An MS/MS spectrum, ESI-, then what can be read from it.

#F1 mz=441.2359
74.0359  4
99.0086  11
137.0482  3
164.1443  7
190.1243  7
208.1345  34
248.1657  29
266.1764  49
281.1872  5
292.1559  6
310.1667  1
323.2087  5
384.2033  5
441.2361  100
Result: Fragments with one fitting formula: 164.1443 C11H18N-, 99.0086 C4H3O3-. Candidate ion formulas, none certain: C20H33N4O7- (96% of fragment height). CE 27.5.

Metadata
Species named by the depositors: Astragalus membranaceus
MS platform: Q Exactive
Project: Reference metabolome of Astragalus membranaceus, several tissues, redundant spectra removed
